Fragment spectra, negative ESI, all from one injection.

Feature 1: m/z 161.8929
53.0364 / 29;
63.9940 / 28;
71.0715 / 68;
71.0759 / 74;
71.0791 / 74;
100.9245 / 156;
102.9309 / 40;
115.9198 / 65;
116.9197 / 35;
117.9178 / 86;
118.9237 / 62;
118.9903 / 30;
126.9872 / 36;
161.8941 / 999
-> Likely inorganic or metal-containing ion. The spectrum may be mixed. RT 1340 s. Collision energy 21.5.

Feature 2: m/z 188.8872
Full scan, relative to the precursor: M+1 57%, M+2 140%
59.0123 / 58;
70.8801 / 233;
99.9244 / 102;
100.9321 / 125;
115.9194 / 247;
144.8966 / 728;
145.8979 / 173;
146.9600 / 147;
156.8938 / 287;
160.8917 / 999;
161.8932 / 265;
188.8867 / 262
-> Likely inorganic or metal-containing ion. RT 1340 s. Collision energy 21.5.

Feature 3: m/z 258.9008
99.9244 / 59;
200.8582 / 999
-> Likely inorganic or metal-containing ion. This scan alone may not settle the call. RT 1341 s. Collision energy 21.5.

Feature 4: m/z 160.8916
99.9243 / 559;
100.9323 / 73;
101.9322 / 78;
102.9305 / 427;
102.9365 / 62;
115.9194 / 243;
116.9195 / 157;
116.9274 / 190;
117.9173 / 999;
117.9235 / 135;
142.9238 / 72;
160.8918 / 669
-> Likely inorganic or metal-containing ion. The spectrum may be mixed. RT 1338 s. Collision energy 21.5.

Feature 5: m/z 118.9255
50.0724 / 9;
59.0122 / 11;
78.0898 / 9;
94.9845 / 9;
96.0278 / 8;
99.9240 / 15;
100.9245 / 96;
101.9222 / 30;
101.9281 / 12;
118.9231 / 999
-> Likely inorganic or metal-containing ion. The spectrum may be mixed. RT 1340 s. Collision energy 21.5.

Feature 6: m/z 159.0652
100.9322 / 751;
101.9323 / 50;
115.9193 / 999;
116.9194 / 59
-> Likely inorganic or metal-containing ion. The spectrum may be mixed. RT 1340 s. Collision energy 21.5.

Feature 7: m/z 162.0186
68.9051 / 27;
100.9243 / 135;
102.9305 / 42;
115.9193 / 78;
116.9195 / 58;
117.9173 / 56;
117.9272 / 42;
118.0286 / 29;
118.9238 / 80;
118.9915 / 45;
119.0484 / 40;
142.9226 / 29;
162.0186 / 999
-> Likely inorganic or metal-containing ion. The spectrum may be mixed. RT 1340 s. Collision energy 21.5.

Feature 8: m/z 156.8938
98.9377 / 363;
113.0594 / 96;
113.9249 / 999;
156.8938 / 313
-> Likely inorganic or metal-containing ion. The spectrum may be mixed. RT 1338 s. Collision energy 21.5.

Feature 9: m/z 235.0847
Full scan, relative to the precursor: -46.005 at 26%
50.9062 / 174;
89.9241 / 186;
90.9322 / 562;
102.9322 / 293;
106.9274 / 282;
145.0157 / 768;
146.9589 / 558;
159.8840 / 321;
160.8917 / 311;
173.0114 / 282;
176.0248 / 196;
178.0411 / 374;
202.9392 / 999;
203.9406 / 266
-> Likely inorganic or metal-containing ion. This scan alone may not settle the call. RT 1338 s. Collision energy 21.5.

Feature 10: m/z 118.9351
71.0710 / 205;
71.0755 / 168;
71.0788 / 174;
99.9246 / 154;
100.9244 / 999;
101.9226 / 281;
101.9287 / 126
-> Likely inorganic or metal-containing ion. This scan alone may not settle the call. The spectrum may be mixed. RT 1339 s. Collision energy 21.5.

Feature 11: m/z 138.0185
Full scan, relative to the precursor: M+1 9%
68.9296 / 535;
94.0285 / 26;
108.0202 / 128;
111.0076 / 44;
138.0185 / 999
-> Likely inorganic or metal-containing ion. This scan alone may not settle the call. RT 1339 s. Collision energy 21.5.

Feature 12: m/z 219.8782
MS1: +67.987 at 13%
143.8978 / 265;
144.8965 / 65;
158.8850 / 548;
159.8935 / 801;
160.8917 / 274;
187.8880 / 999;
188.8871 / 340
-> Likely inorganic or metal-containing ion. RT 1339 s. Collision energy 21.5.

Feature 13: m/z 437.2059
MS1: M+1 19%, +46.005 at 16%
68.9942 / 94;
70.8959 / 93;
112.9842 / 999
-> Best ion formula, uncertain: C23H30N2NaO5-. Another ion of the same compound would help confirm this. RT 1340 s. Collision energy 21.5.

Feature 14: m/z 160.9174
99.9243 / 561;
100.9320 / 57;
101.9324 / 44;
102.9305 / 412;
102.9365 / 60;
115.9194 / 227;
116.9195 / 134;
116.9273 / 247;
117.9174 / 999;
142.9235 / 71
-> Likely inorganic or metal-containing ion. The spectrum may be mixed. RT 1340 s. Collision energy 21.5.

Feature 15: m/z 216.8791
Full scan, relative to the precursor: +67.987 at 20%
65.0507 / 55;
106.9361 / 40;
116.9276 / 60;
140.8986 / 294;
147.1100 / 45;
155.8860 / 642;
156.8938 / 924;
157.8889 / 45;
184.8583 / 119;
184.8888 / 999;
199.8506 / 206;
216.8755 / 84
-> Likely inorganic or metal-containing ion. RT 1341 s. Collision energy 21.5.

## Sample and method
Organism: Solanum lycopersicum
MS platform: Thermo Q Exactive Plus Orbitrap
Extract: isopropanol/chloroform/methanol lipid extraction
Method: C30 reversed phase, negative mode
Material: roots
Strain: Moneymaker
Treatment: control (no waterlogging)
Sample: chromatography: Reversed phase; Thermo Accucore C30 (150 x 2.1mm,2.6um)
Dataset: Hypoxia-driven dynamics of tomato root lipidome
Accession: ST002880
